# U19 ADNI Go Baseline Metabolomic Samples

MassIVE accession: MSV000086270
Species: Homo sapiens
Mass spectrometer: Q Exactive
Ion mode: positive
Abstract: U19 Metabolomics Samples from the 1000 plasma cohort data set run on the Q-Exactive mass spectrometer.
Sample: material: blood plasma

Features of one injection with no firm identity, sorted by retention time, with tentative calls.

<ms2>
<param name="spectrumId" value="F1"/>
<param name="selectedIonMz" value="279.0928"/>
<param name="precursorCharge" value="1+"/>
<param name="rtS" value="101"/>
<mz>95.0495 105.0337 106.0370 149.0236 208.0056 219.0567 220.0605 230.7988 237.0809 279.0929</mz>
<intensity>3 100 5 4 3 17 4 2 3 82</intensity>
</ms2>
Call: Composition C18H16OP+; not identified further.

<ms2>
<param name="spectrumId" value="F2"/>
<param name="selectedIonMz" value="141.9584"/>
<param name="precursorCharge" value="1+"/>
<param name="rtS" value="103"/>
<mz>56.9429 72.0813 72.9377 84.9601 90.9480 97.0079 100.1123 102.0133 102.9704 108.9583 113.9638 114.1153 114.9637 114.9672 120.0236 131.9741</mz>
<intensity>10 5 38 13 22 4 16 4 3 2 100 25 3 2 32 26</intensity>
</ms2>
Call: Likely inorganic or metal-containing ion.

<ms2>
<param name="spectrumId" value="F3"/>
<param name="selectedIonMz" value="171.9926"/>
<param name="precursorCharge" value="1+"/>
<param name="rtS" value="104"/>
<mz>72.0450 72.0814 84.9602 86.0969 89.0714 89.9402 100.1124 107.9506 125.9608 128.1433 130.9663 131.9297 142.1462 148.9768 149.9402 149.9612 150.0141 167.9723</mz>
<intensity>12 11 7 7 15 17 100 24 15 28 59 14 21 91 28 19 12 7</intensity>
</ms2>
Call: Likely inorganic or metal-containing ion.
